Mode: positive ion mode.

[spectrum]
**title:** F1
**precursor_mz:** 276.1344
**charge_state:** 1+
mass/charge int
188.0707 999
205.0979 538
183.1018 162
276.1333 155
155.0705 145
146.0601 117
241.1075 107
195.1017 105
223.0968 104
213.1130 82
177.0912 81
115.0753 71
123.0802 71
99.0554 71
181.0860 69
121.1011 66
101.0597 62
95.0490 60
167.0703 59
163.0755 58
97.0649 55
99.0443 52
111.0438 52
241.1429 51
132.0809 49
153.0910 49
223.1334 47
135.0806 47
Fragments: 205.0979 C11H13N2O2+, 188.0707 C11H10NO2+, 183.1018 C10H15O3+, 155.0705 C8H11O3+. Likely Alanyl-tryptophan, CC(N)C(=O)NC(Cc1c[nH]c2ccccc12)C(=O)O or a close isomer (C14H17N3O3, [M+H]+). Elutes at 3.1 min.
Possible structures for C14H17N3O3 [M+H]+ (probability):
- Alanyl-tryptophan, CC(N)C(=O)NC(Cc1c[nH]c2ccccc12)C(=O)O (71%)
- other (29%)

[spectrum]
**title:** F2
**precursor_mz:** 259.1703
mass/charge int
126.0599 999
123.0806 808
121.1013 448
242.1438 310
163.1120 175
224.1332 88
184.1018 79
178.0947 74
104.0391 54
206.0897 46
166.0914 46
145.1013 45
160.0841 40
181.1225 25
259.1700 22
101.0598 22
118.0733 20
Precursor loses NH3 to 242.1438. Low-mass fragments fit 163.1120 C11H15O+. Formula: undetermined. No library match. Elutes at 3.2 min.

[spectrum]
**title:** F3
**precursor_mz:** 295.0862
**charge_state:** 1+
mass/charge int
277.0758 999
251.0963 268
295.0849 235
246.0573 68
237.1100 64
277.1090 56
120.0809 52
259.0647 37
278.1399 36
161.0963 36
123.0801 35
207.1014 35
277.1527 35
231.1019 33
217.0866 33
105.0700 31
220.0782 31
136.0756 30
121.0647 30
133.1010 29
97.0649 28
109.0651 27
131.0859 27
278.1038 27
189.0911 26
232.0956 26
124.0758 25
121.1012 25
Precursor loses H2O to 277.0758, CO2 to 251.0963. Peaks explained: 277.0758 C12H13N4O2S+, 251.0963 C11H15N4OS+, 120.0809 C8H10N+. C12H15N4O3S+; most likely C12H14N4O3S as [M+H]+. No structure assigned. Elutes at 3.5 min.

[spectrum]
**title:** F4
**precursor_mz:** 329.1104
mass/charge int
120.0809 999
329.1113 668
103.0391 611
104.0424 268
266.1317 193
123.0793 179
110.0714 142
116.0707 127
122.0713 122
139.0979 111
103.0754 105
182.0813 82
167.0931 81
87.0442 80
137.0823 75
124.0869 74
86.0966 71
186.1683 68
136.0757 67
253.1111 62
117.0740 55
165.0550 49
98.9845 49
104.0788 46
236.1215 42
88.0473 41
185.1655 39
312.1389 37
Low-mass fragments fit 122.0713 C6H8N3+, 120.0809 C8H10N+, 116.0707 C5H10NO2+, 110.0714 C5H8N3+, 103.0391 C4H7O3+. Possible markers: 120.0809 (phenylalanine immonium). Formula: undetermined. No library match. Elutes at 3.0 min.

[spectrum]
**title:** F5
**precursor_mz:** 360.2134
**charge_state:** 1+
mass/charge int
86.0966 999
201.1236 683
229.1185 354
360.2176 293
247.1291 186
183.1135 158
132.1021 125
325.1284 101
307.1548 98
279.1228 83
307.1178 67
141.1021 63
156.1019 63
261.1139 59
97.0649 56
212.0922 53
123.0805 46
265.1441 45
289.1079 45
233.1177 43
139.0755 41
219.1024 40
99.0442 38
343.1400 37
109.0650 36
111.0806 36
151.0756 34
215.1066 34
Ion formula probably C16H30N3O6+. The call may need more than this one scan. Elutes at 3.9 min.

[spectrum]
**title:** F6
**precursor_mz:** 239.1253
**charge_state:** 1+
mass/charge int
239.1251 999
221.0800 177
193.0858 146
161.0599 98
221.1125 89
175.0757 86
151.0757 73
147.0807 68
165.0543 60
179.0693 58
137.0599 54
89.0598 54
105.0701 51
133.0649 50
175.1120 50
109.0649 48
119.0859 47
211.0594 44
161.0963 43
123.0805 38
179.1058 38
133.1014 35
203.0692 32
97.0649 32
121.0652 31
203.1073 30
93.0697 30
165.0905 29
Ion formula probably C11H20NaO4+. The call may need more than this one scan. Elutes at 3.0 min.

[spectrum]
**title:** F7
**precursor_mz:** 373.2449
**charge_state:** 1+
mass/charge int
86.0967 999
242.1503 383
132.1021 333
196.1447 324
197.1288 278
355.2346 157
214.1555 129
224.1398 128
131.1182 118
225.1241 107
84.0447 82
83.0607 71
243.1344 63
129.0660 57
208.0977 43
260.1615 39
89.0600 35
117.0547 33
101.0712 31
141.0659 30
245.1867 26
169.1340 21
Precursor loses H2O to 355.2346. Peaks explained: 242.1503 C11H20N3O3+, 132.1021 C6H14NO2+, 86.0967 C5H12N+. [M+H]+ of C17H32N4O5; a weak lead is Gln-Leu-Ile, CCC(C)C(NC(=O)C(CC(C)C)NC(=O)C(N)CCC(N)=O)C(=O)O or something close to it. Elutes at 3.9 min.

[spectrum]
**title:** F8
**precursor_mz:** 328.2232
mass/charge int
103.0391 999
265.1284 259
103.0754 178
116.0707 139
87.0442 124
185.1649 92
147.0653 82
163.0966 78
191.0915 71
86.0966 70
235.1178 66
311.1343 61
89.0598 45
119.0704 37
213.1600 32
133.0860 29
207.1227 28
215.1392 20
Fragments: 116.0707 C5H10NO2+, 103.0754 C5H11O2+, 103.0391 C4H7O3+. [M+H]+ of C16H29N3O4; a weak lead is Ile-Val-Pro, CCC(C)C(N)C(=O)NC(C(=O)N1CCCC1C(=O)O)C(C)C or something close to it. Elutes at 3.0 min.

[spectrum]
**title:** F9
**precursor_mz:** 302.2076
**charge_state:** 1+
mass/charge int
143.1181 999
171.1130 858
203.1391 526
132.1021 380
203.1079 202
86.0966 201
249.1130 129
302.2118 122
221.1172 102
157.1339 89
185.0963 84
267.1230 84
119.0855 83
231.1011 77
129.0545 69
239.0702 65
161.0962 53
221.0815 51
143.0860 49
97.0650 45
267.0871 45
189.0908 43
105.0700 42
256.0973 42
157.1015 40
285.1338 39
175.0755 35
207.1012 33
Ion formula probably C14H28N3O4+. The call may need more than this one scan. Elutes at 3.3 min.

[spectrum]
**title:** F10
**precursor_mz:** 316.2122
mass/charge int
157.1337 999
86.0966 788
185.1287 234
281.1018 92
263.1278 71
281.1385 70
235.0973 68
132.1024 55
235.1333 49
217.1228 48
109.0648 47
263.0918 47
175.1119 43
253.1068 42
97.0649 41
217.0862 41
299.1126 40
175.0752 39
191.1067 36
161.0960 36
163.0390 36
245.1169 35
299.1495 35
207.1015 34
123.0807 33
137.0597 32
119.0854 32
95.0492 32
Ion formula probably C16H30NO5+. The call may need more than this one scan. Much of the strong signal is not assigned to this ion. Elutes at 3.7 min.

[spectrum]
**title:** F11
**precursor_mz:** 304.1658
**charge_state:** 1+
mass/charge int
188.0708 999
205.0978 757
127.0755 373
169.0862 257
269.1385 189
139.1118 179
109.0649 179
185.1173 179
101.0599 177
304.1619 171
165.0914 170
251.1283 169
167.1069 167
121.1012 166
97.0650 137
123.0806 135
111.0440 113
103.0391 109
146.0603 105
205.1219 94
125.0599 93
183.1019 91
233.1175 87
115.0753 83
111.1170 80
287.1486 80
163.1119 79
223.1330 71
Assigned ions: 205.0978 C11H13N2O2+, 188.0708 C11H10NO2+, 169.0862 C9H13O3+, 127.0755 C7H11O2+. Likely Val-trp, CC(C)C(N)C(=O)NC(Cc1c[nH]c2ccccc12)C(=O)O or a close isomer (C16H21N3O3, [M+H]+). Class: Carboxylic acids and derivatives. Elutes at 3.6 min.
Possible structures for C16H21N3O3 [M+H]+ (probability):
- Val-trp, CC(C)C(N)C(=O)NC(Cc1c[nH]c2ccccc12)C(=O)O (27%)
- other (73%)

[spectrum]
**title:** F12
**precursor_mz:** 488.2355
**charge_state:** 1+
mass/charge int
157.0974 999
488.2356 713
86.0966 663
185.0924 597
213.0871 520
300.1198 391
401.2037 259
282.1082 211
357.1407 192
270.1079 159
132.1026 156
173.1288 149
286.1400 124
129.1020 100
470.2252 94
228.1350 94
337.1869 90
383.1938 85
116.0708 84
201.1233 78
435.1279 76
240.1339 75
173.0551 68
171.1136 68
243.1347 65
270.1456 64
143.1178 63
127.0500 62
Peaks explained: 213.0871 C9H13N2O4+, 185.0924 C8H13N2O3+, 157.0974 C7H13N2O2+, 86.0966 C5H12N+. Ion formula probably C20H34N5O9+. Elutes at 2.9 min.

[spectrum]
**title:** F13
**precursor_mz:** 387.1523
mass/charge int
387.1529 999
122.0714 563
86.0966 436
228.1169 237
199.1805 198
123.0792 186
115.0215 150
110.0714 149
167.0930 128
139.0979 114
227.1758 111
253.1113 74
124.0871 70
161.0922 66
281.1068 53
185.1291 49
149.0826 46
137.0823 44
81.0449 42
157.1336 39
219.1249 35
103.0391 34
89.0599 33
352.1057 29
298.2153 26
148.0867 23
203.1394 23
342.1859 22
Low-mass fragments fit 167.0930 C7H11N4O+, 139.0979 C6H11N4+, 122.0714 C6H8N3+, 110.0714 C5H8N3+, 86.0966 C5H12N+. Possible markers: 110.0714 (histidine immonium), 86.0966 (leucine or isoleucine immonium). Ranked ion formulas (unconfirmed): C16H27N4O3S2+ (100% of fragment height). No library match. Elutes at 3.3 min.

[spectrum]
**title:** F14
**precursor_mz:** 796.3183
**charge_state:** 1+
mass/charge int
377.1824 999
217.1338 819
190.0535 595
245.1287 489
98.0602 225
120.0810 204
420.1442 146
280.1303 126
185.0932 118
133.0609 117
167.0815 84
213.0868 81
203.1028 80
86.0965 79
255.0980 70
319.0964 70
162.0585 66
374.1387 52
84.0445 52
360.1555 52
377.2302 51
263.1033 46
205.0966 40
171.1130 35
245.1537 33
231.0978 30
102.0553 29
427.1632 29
Low-mass fragments fit 167.0815 C8H11N2O2+, 120.0810 C8H10N+, 98.0602 C5H8NO+, 86.0965 C5H12N+, 84.0445 C4H6NO+. Possible markers: 120.0810 (phenylalanine immonium). Formula: undetermined. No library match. Elutes at 4.0 min.

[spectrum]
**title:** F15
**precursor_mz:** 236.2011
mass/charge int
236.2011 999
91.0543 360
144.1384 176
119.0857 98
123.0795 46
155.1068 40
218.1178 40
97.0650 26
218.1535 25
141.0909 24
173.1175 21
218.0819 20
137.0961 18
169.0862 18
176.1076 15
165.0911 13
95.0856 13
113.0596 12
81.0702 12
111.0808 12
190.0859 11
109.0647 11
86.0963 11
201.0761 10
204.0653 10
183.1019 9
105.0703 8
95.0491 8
Peaks explained: 144.1384 C8H18NO+, 119.0857 C9H11+, 91.0543 C7H7+. C15H26NO+; most likely C15H25NO as [M+H]+. No structure assigned. Elutes at 3.4 min.

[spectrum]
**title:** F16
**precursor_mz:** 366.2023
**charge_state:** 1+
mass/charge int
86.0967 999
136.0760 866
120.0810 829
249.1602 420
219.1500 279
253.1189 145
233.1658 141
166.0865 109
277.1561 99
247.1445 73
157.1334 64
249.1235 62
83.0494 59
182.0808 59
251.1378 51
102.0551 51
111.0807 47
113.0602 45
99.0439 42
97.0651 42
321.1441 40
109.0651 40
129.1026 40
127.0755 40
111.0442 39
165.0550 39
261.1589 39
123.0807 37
Peaks explained: 249.1602 C14H21N2O2+, 136.0760 C8H10NO+, 120.0810 C8H10N+, 86.0967 C5H12N+. [M+H]+ of C18H27N3O5; a weak lead is Leu-Ala-Tyr, CC(C)CC(N)C(=O)NC(C)C(=O)NC(Cc1ccc(O)cc1)C(=O)O or something close to it. Elutes at 2.8 min.

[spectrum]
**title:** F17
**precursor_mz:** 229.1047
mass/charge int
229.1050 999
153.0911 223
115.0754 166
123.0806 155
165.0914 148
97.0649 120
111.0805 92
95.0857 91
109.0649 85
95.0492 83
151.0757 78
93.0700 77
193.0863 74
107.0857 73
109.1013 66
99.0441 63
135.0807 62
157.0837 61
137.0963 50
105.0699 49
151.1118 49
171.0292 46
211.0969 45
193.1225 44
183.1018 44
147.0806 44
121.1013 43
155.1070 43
Ion formula probably C9H18NaO5+. The call may need more than this one scan. Elutes at 3.5 min.

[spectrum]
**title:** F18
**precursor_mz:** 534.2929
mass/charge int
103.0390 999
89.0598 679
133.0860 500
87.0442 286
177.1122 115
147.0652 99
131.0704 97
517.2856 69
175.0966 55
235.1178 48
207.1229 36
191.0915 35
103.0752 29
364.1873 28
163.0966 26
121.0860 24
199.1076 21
Low-mass fragments fit 147.0652 C6H11O4+, 131.0704 C6H11O3+, 103.0390 C4H7O3+, 89.0598 C4H9O2+, 87.0442 C4H7O2+. Possible markers: 89.0598 (polyethylene glycol unit). Formula: undetermined. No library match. Elutes at 4.2 min.

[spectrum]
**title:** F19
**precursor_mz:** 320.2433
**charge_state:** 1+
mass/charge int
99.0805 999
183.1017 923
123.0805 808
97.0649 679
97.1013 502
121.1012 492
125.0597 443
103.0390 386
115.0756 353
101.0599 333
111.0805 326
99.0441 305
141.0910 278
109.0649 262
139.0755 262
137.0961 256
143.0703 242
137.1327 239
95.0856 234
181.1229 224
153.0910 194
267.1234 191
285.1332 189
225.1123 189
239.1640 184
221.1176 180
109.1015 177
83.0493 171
Ranked ion formulas (unconfirmed): C16H34NO5+ (89% of fragment height). If C16H34NO5+: fragment formulas: 99.0805 C6H11O+, 97.0649 C6H9O+. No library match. Elutes at 3.8 min.

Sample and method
Source: Pseudo-nitzschia cuspidata
Instrument: Q Exactive
Method: Q Exactive
Treatment: jasmonic acid
Data set: 220420 PcuspJA EnvMetabOrbi
Accession: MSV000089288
